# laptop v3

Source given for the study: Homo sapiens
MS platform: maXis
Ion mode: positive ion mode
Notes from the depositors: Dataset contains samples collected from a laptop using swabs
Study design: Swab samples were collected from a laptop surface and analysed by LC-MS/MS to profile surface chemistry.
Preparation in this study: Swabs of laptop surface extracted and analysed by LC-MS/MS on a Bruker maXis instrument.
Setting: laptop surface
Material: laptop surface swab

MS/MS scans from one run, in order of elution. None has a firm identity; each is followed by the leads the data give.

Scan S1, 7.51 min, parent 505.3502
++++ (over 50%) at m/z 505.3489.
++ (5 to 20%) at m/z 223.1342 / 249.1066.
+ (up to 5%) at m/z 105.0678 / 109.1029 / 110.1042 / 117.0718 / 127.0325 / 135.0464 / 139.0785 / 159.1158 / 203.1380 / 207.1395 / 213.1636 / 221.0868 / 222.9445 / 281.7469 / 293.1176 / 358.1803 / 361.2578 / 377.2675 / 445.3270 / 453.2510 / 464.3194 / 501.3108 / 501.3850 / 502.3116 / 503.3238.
Tentative composition C30H49O6+. A better scan would help confirm this.

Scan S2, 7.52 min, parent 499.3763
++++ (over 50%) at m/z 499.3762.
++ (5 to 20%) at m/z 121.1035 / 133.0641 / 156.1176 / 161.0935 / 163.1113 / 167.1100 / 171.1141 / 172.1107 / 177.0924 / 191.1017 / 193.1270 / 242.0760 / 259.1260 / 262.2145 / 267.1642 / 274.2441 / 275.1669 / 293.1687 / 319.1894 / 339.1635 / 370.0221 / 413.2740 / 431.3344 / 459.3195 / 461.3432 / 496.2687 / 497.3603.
Tentative composition C30H52NaO4+. A better scan would help confirm this.

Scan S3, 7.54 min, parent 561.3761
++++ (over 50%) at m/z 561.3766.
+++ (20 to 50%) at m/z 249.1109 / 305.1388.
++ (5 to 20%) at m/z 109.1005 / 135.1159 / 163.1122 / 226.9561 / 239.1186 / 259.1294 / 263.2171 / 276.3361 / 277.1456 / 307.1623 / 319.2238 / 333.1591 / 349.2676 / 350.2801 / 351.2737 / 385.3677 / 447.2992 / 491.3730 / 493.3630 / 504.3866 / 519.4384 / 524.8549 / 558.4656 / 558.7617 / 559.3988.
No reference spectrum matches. No confident formula. Fragments with one fitting formula: 163.1122 C11H15O+, 109.1005 C8H13+.

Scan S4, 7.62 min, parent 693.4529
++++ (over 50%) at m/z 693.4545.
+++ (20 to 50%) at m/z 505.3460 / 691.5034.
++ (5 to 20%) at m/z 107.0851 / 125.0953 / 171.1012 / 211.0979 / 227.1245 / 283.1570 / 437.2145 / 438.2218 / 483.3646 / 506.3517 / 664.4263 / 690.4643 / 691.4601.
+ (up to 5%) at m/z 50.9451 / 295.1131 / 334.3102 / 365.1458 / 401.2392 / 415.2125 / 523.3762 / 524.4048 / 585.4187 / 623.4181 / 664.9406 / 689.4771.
Tentative composition C37H66NaO10+. A better scan would help confirm this.

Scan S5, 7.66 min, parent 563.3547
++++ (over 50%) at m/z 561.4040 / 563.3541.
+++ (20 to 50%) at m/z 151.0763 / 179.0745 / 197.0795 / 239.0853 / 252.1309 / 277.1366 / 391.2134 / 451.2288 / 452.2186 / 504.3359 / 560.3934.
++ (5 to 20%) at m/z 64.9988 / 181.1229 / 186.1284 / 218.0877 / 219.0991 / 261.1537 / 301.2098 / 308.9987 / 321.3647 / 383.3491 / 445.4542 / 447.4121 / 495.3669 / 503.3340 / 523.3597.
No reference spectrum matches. No confident formula. Neutral losses: C2H4O2 to 503.3340. Fragments with one fitting formula: 151.0763 C9H11O2+.

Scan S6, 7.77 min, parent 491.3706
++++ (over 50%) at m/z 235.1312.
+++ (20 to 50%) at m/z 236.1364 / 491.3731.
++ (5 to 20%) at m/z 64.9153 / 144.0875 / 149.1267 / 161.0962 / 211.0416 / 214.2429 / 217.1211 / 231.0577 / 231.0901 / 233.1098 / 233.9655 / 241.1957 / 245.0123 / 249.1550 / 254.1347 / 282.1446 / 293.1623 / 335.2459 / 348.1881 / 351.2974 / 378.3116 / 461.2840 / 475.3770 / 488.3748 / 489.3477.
Composition C30H51O5+; not identified further. A better scan would help confirm this.

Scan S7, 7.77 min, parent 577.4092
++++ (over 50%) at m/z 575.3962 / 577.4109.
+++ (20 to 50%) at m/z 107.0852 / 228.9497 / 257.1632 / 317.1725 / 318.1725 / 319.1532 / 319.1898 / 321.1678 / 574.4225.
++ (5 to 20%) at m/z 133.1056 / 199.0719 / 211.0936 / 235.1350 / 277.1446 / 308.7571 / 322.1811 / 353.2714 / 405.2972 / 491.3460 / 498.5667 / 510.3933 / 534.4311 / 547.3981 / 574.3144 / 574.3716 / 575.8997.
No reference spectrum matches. No confident formula. Neutral losses: CH2O to 547.3981. Fragments with one fitting formula: 107.0852 C8H11+.

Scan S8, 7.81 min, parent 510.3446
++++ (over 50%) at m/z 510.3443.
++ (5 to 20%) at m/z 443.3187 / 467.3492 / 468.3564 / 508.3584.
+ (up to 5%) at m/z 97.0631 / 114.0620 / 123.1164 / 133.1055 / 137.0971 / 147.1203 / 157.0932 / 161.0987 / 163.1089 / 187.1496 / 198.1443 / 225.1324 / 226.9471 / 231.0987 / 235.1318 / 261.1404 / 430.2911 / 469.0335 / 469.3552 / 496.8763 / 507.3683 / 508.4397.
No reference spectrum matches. No confident formula. Fragments with one fitting formula: 137.0971 C9H13O+, 123.1164 C9H15+.

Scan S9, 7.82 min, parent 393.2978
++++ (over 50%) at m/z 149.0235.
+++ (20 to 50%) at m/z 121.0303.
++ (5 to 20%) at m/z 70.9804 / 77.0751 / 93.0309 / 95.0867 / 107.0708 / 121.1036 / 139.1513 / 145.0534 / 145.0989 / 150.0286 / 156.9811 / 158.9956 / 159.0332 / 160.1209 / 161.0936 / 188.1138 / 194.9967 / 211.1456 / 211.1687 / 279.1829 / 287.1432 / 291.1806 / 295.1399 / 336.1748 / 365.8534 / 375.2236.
Tentative composition C22H42NaO4+. Another ion of the same compound would help confirm this.

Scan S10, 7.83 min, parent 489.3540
++++ (over 50%) at m/z 233.1158 [C14H17O3+].
+++ (20 to 50%) at m/z 234.1167.
++ (5 to 20%) at m/z 235.1287 / 487.3341.
+ (up to 5%) at m/z 77.9539 / 92.8659 / 93.0422 / 100.9367 / 121.1056 / 133.1019 / 148.1421 / 160.0804 / 163.1239 / 173.1295 / 184.8900 / 186.8963 / 193.0851 / 226.9767 / 239.1028 / 250.1493 / 259.9331 / 277.1991 / 299.1915 / 332.1902 / 357.1533 / 377.3020 / 379.2667 / 428.3744.
Tentative composition C30H49O5+. A better scan would help confirm this. Confidence 0.79.

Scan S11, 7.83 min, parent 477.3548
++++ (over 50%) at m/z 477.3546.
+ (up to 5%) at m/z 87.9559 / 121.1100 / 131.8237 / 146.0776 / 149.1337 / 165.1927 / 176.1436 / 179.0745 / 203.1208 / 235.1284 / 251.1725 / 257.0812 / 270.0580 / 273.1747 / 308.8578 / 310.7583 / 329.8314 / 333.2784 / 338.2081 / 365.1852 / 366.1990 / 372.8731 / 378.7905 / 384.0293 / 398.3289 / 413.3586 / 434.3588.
Tentative composition C29H49O5+. A better scan would help confirm this.

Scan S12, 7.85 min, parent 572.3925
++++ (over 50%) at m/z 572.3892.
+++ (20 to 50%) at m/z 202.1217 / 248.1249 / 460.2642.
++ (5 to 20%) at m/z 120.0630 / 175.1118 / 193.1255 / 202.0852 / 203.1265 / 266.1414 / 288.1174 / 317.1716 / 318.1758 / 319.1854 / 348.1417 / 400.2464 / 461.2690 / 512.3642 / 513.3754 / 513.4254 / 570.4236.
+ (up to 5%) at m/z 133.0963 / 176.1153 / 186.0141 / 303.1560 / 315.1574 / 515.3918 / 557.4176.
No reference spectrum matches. No confident formula. Fragments with one fitting formula: 133.0963 C5H13N2O2+.

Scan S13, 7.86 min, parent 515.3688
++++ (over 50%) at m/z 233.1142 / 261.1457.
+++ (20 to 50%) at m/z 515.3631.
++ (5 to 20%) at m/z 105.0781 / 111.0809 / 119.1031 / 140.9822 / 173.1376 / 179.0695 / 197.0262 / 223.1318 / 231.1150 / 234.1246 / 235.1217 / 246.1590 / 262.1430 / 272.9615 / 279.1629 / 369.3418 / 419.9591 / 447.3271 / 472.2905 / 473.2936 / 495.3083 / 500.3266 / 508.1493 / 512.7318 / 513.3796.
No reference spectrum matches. No confident formula. Fragments with one fitting formula: 111.0809 C7H11O+.

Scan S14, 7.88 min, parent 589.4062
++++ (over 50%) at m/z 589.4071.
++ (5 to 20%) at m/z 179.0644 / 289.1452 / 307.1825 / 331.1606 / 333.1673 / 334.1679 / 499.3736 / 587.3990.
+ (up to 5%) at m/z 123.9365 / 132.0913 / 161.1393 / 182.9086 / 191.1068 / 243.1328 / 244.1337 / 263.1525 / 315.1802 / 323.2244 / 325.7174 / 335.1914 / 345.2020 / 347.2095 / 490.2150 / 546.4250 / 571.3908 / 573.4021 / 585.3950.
Tentative composition C35H57O7+. A better scan would help confirm this.

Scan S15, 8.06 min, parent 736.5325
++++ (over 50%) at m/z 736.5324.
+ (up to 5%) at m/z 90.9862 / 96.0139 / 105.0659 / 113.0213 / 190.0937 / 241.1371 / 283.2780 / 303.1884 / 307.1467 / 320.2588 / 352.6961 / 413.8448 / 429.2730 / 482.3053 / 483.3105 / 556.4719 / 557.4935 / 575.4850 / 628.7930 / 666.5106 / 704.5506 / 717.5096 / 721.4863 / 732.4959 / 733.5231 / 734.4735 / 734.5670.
Tentative composition C40H75NNaO9+. Another ion of the same compound would help confirm this.

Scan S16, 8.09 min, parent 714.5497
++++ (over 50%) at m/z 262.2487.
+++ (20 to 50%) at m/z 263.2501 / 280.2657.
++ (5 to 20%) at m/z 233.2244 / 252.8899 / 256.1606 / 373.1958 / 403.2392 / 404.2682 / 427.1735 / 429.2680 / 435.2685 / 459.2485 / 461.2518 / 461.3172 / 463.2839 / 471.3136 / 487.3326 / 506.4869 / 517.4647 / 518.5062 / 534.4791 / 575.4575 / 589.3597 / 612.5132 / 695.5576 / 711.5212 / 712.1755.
Tentative composition C40H76NO9+. A better scan would help confirm this. Some main peaks are unassigned, so the spectrum may be mixed.

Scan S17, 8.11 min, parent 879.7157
++++ (over 50%) at m/z 451.3546.
+++ (20 to 50%) at m/z 452.3567.
++ (5 to 20%) at m/z 453.3538 [C34H45+] / 469.3631 [C29H50NaO3+] / 470.3750 / 815.0769 / 861.5967 / 876.5958 / 877.6127.
+ (up to 5%) at m/z 123.9449 / 136.9152 / 207.1277 / 226.9552 / 259.0626 / 286.9841 / 328.7738 / 382.6563 / 429.3047 / 433.8488 / 449.3807 / 461.3809 / 469.3204 / 496.3521 / 555.3436 [C35H48NaO4+] / 600.4075 / 719.0049 / 808.5926 / 877.7314.
Tentative composition C58H96NaO4+. Class: Steroids and steroid derivatives. Confidence 0.88.

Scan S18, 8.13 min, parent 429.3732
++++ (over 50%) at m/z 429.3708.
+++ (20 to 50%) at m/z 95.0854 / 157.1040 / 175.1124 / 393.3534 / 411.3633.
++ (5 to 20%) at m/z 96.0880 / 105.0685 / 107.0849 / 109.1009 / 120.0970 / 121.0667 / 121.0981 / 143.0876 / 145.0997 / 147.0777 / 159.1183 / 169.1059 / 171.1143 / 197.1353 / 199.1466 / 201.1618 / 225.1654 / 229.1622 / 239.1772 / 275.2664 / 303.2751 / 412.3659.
Tentative composition C29H49O2+. A better scan would help confirm this.

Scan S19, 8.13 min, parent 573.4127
++++ (over 50%) at m/z 317.1730 [C17H26NaO4+].
+++ (20 to 50%) at m/z 573.4143 [C33H58NaO6+ precursor].
++ (5 to 20%) at m/z 315.1595 / 318.1762.
+ (up to 5%) at m/z 294.9219 / 319.1839 / 570.4418 / 571.4045 / 571.4586.
C33H58NaO6+; most likely C33H58O6 as [M+Na]+. No structure assigned. Confidence 0.87.
